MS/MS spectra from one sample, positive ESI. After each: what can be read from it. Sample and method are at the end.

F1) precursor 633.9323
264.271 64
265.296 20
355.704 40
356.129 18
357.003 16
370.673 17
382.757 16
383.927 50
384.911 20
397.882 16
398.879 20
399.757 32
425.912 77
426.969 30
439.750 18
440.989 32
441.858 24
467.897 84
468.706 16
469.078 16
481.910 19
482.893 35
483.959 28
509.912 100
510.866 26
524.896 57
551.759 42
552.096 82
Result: Reads as inorganic or metal-containing ion. Confidence 0.65. Elutes at 39.2 min.

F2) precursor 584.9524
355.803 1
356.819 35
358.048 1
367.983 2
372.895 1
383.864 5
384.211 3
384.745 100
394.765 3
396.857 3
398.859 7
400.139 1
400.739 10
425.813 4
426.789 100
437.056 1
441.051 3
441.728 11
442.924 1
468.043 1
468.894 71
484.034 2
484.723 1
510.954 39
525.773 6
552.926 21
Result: Reads as inorganic or metal-containing ion. Confidence 0.65. Elutes at 39.2 min.

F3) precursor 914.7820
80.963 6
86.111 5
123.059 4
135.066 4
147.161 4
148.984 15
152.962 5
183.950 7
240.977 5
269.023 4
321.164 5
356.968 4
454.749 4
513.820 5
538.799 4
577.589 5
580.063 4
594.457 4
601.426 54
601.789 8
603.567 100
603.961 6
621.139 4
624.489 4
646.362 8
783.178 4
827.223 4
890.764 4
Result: Ion formula probably C57H104NO7+. Another ion of the same compound would help confirm this. Confidence 0.60. Elutes at 39.3 min.
Peak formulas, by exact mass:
603.567 C40H75O3+
577.589 C39H77O2+
321.164 C25H21+

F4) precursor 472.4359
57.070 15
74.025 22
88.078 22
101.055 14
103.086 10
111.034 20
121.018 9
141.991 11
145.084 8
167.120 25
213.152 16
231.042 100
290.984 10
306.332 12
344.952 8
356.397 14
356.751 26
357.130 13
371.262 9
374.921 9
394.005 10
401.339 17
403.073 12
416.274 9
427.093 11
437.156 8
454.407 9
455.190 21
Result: Ion formula probably C28H58NO4+. A better scan would help confirm this. Elutes at 39.3 min.

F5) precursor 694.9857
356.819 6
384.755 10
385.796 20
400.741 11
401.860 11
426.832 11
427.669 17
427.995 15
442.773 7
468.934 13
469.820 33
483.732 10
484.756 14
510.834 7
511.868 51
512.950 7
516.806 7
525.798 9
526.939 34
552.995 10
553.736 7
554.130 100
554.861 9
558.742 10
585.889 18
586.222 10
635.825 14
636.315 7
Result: Reads as inorganic or metal-containing ion. Confidence 0.65. Elutes at 39.3 min.

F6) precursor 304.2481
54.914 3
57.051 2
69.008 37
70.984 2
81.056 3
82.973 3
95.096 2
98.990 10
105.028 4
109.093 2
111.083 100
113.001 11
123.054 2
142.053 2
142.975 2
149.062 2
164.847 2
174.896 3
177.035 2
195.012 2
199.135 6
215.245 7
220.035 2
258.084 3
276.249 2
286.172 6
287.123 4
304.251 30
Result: Ion formula probably C16H34NO4+. A better scan would help confirm this. Some main peaks are unassigned, so the spectrum may be mixed. Elutes at 39.3 min.

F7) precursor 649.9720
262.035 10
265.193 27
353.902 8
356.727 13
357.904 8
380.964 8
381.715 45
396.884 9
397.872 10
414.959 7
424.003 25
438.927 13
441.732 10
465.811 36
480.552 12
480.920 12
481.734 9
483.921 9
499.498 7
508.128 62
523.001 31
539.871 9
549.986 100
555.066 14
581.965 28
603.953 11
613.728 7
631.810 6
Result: Reads as inorganic or metal-containing ion. Confidence 0.65. Elutes at 39.3 min.

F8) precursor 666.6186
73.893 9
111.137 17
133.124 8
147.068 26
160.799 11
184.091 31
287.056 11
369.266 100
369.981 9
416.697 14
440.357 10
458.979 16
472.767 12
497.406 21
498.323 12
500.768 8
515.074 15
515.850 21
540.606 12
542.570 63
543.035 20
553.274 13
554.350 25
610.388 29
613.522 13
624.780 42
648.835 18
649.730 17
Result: Ion formula probably C45H80NO2+. Some main peaks are unassigned, so the spectrum may be mixed. Elutes at 39.3 min.

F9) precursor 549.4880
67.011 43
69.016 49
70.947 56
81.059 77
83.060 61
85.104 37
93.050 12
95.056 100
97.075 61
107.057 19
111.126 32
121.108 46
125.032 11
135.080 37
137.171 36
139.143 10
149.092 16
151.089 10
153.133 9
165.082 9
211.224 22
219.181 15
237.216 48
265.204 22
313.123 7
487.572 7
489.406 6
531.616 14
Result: Formula: undetermined. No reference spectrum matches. Elutes at 39.3 min.

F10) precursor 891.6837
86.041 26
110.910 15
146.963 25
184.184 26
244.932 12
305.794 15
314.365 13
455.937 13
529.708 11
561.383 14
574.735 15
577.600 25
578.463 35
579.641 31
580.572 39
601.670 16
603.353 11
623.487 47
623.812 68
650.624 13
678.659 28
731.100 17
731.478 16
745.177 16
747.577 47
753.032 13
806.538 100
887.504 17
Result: Ion formula probably C55H96KO6+. Another ion of the same compound would help confirm this. Some main peaks are unassigned, so the spectrum may be mixed. Elutes at 39.4 min.

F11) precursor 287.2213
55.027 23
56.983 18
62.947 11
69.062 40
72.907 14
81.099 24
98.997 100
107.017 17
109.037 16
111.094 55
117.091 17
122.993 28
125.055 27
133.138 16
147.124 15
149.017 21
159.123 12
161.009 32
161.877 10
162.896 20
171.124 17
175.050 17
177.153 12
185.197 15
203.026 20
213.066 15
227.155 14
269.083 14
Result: Formula: undetermined. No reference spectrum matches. Elutes at 39.4 min.

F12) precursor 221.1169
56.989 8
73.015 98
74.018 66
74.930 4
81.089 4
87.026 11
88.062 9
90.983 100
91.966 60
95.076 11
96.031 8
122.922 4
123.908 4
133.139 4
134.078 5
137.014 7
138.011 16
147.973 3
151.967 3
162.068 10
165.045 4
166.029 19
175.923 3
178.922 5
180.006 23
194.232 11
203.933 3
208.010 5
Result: Ion formula probably C13H17O3+. May be an in-source fragment. Some main peaks are unassigned, so the spectrum may be mixed. Elutes at 39.4 min.

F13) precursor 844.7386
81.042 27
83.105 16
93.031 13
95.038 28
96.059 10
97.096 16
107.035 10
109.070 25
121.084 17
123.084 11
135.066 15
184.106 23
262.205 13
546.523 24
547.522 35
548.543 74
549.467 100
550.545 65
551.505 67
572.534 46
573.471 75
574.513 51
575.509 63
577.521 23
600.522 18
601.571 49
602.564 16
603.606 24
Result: Ion formula probably C53H98NO6+. Elutes at 39.4 min.

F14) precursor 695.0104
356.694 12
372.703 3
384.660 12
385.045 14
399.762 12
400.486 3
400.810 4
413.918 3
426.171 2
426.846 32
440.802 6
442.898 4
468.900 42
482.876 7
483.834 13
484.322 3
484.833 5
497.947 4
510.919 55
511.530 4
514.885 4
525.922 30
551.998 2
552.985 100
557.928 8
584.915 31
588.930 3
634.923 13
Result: Reads as inorganic or metal-containing ion. Confidence 0.65. Elutes at 39.4 min.

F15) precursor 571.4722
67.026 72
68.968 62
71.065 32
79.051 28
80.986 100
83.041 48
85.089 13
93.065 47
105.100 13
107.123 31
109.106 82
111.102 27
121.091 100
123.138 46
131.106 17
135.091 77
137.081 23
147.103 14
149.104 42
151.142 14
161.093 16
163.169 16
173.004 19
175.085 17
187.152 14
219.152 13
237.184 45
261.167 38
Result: Ion formula probably C37H63O4+. Elutes at 39.4 min.

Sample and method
Species: Homo sapiens
Mass spectrometer: Orbitrap Eclipse
Material: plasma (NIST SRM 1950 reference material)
Method: MS/MS in quadrupole linear ion trap
Title: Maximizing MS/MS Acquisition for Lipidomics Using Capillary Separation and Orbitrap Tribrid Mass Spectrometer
